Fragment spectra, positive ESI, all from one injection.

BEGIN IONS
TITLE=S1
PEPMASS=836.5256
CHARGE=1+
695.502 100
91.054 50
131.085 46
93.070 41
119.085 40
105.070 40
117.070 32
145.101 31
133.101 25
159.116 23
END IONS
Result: Fragments with one fitting formula: 159.116 C12H15+, 145.101 C11H13+, 133.101 C10H13+, 131.085 C10H11+, 119.085 C9H11+, 117.070 C9H9+, 105.070 C8H9+, 93.070 C7H9+, 91.054 C7H7+. Commonly read as 91.054 (benzyl or tropylium), though other structures fit. No confident formula. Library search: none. tR 47.1 min.

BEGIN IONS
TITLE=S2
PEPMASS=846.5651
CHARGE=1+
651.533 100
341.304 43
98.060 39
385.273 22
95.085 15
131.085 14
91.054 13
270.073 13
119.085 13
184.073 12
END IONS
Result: Fragments with one fitting formula: 131.085 C10H11+, 119.085 C9H11+, 98.060 C5H8NO+, 95.085 C7H11+, 91.054 C7H7+. No confident formula. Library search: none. tR 48.7 min.

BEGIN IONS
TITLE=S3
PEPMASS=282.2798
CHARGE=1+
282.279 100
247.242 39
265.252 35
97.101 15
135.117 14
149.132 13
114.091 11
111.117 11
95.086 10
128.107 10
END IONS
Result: Probably FA 18:1 amide, C18H35NO, as [M+H]+. Confidence 0.71. tR 48.2 min.
Assigned peaks: 282.279: precursor; 265.252: C18H33O+ (NH3 lost); 247.242: C18H31+ (H2O + NH3 lost); 149.132: C11H17+ (C7H19NO lost); 135.117: C10H15+ (C8H21NO lost); 128.107: C7H14NO+ (C11H22 lost); 114.091: C6H12NO+ (C12H24 lost); 111.117: C8H15+ (C10H21NO lost); 97.101: C7H13+ (C11H23NO lost); 95.086: C7H11+ (C11H25NO lost)

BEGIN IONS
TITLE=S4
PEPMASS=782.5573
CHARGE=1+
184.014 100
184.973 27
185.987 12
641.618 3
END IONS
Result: Tentative composition C44H79NO8P+. The selected precursor is its M+2 isotope peak. tR 47.0 min.

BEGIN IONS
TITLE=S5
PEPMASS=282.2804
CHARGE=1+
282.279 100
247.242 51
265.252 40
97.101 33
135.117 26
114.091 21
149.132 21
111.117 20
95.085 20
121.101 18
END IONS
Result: Probably FA 18:1 amide, C18H35NO, as [M+H]+. Confidence 0.71. tR 47.1 min.
Assigned peaks: 282.279: precursor; 265.252: C18H33O+ (NH3 lost); 247.242: C18H31+ (H2O + NH3 lost); 149.132: C11H17+ (C7H19NO lost); 135.117: C10H15+ (C8H21NO lost); 121.101: C9H13+ (C9H23NO lost); 114.091: C6H12NO+ (C12H24 lost); 111.117: C8H15+ (C10H21NO lost); 97.101: C7H13+ (C11H23NO lost); 95.085: C7H11+ (C11H25NO lost)

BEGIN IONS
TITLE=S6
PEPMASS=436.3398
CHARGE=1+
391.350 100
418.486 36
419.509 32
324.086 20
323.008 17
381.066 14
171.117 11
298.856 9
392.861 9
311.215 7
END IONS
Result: Tentative composition C26H46NO4+. Much of the strong signal is not assigned to this ion. tR 47.6 min.

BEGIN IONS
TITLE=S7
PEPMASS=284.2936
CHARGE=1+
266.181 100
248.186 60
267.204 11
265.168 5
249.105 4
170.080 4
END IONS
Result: Tentative composition C18H38NO+. Much of the strong signal is not assigned to this ion. tR 47.4 min.

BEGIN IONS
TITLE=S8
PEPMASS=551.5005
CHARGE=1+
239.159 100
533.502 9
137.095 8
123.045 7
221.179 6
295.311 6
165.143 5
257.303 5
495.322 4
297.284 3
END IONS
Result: The ion is C35H67O4+. A better scan would help confirm this. tR 47.6 min.

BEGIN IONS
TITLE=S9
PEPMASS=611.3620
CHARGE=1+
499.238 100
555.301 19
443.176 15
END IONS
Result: Tentative composition C40H52O3P+. Confidence 0.66. tR 46.9 min.
Candidates for C40H51O3P [M+H]+, with the chance of each: 0.10 CC(C)(C)c1ccc(OP(Oc2ccc(-c3ccccc3)cc2)Oc2ccc(C(C)(C)C)cc2C(C)(C)C)c(C(C)(C)C)c1 (in silico); 0.90 none of these
Assigned peaks: 555.301: C36H44O3P+ (C4H8 lost); 499.238: C32H36O3P+ (C8H16 lost); 443.176: C28H28O3P+ (C12H24 lost)

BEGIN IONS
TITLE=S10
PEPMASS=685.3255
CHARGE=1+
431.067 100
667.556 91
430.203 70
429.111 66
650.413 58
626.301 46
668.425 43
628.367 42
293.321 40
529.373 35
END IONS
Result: Likely siloxane background ion. A better scan would help confirm this. Confidence 0.93. tR 47.7 min.

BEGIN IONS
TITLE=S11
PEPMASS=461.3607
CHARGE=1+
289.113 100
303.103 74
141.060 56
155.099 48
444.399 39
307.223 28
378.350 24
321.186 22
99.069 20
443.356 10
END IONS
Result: The ion is C29H49O4+. A better scan would help confirm this. Much of the strong signal is not assigned to this ion. tR 47.8 min.

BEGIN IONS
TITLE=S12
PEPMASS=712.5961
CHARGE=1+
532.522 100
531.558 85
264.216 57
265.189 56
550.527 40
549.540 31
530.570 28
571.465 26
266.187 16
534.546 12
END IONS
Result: Tentative composition C42H80NO7+. The selected precursor is its M+2 isotope peak. tR 48.0 min.

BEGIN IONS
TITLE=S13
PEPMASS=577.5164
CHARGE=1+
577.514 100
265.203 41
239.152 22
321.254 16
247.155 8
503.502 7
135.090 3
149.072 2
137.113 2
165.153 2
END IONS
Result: The ion is C37H69O4+. A better scan would help confirm this. tR 49.1 min.

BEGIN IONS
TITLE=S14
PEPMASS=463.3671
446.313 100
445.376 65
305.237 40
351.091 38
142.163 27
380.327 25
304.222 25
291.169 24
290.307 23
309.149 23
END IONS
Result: Tentative composition C29H49O4+. The selected precursor is its M+2 isotope peak. tR 47.7 min.

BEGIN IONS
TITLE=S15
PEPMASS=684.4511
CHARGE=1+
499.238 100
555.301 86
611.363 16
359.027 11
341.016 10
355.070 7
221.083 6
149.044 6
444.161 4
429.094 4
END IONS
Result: Likely siloxane background ion. Confidence 0.95. tR 48.5 min.

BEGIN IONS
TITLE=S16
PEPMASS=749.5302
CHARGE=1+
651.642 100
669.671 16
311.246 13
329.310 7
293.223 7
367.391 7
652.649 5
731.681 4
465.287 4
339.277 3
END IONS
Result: Tentative composition C40H78O10P+. A better scan would help confirm this. Much of the strong signal is not assigned to this ion. tR 49.0 min.

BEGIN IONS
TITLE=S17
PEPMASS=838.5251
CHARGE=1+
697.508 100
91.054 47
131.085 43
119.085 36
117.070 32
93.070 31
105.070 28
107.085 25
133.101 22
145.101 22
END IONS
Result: Tentative composition C49H75NO8P+. The selected precursor is its M+2 isotope peak. Confidence 0.73. tR 47.0 min.

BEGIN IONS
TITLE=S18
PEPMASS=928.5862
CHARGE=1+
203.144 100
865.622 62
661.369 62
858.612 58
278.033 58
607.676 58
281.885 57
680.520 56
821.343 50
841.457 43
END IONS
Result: Tentative composition C49H87NO13P+. tR 48.4 min.

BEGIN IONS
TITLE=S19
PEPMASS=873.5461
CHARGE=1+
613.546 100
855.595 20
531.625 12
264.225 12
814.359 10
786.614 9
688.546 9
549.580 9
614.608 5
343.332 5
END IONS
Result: A weak lead: PI 37:4, C46H81O13P, [M+H]+. A better scan would help confirm this. Confidence 0.69. tR 47.4 min.

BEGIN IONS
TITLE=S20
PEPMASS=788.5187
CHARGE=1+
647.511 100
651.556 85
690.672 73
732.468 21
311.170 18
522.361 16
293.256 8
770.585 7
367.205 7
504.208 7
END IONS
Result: Tentative composition C45H75NO8P+. tR 49.0 min.

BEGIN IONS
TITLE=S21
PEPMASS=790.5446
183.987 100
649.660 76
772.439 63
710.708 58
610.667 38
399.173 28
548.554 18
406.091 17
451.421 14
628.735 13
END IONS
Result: Tentative composition C42H80NO10S+. A better scan would help confirm this. tR 48.0 min.

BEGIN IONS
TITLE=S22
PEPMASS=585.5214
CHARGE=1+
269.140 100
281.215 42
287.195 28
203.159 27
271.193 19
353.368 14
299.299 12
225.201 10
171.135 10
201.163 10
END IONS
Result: Tentative composition C39H69O3+. A better scan would help confirm this. Much of the strong signal is not assigned to this ion. tR 47.5 min.

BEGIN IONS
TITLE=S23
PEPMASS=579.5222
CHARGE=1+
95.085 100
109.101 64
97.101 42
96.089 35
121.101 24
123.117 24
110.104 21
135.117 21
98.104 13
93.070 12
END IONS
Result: Fragments with one fitting formula: 135.117 C10H15+, 123.117 C9H15+, 121.101 C9H13+, 109.101 C8H13+, 97.101 C7H13+, 95.085 C7H11+, 93.070 C7H9+. No confident formula. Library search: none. tR 48.9 min.

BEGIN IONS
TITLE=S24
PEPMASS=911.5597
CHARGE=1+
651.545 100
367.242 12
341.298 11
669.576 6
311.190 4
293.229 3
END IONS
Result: Ion C49H84O13P+, likely [M+H]+ of C49H83O13P; structure open. A better scan would help confirm this. Confidence 0.87. tR 48.4 min.
Assigned peaks: 651.545: C40H76O4P+; 367.242: C28H31+

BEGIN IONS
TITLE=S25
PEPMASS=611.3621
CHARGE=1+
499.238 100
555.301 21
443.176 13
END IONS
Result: Tentative composition C40H52O3P+. Confidence 0.66. tR 48.1 min.
Candidates for C40H51O3P [M+H]+, with the chance of each: 0.10 CC(C)(C)c1ccc(OP(Oc2ccc(-c3ccccc3)cc2)Oc2ccc(C(C)(C)C)cc2C(C)(C)C)c(C(C)(C)C)c1 (in silico); 0.90 none of these
Assigned peaks: 555.301: C36H44O3P+ (C4H8 lost); 499.238: C32H36O3P+ (C8H16 lost); 443.176: C28H28O3P+ (C12H24 lost)

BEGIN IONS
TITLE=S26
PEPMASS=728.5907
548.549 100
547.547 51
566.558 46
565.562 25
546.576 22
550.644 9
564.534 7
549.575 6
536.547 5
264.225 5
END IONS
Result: Tentative composition C42H80NO8+. The selected precursor is its M+2 isotope peak. tR 46.9 min.

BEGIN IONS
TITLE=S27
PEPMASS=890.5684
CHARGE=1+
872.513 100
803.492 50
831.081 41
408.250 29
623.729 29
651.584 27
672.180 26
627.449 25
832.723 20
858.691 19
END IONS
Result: Tentative composition C46H85NO13P+. This ion alone may not settle the call. tR 47.3 min.

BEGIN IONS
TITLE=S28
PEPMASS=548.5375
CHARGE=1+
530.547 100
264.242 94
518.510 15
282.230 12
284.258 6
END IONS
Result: The ion is C36H70NO2+. A better scan would help confirm this. Much of the strong signal is not assigned to this ion. tR 48.0 min.

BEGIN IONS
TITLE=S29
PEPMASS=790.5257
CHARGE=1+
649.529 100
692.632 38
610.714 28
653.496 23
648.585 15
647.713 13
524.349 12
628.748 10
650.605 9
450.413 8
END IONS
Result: Tentative composition C45H75NO8P+. The selected precursor is its M+2 isotope peak. tR 49.1 min.

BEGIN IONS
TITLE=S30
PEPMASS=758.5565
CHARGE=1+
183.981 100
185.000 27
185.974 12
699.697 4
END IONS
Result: Tentative composition C42H79NO8P+. The selected precursor is its M+2 isotope peak. tR 47.5 min.

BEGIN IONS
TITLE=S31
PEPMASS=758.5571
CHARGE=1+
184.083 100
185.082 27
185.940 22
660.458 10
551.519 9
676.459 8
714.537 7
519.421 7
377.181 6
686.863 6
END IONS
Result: Tentative composition C42H79NO8P+. The selected precursor is its M+2 isotope peak. tR 48.6 min.

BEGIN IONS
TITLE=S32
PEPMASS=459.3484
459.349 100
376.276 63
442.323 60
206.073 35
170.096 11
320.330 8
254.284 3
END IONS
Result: Tentative composition C29H48ClN2+. Confidence 0.50. tR 47.8 min.
Assigned peaks: 459.349: precursor; 442.323: C29H45ClN+ (NH3 lost); 376.276: C24H39ClN+ (C5H9N lost); 320.330: C22H42N+ (C7H6ClN lost); 254.284: C17H36N+; 206.073: C12H13ClN+; 170.096: C12H12N+

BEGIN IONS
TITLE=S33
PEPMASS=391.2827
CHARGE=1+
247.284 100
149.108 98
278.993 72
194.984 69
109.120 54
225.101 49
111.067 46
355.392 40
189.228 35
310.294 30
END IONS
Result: Tentative composition C24H39O4+. A better scan would help confirm this. Much of the strong signal is not assigned to this ion. tR 47.8 min.

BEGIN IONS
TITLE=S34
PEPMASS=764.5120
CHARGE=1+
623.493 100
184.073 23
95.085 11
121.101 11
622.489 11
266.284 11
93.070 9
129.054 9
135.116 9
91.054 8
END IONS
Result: Precursor loses C2H8NO4P to 623.493. Fragments with one fitting formula: 135.116 C10H15+, 121.101 C9H13+, 95.085 C7H11+, 93.070 C7H9+, 91.054 C7H7+. No confident formula. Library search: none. tR 47.6 min.

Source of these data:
Organism or sample type: Mus musculus
MS platform: LTQ Orbitrap Velos
Sample metadata: time: 6 days; extract: MPLEx chloroform/methanol, lipid phase; material: brain cortex; treatment: wild-type West Nile virus; strain: C57BL/6J; method: LC-MS/MS lipidomics, positive mode, C18 150 mm
Project: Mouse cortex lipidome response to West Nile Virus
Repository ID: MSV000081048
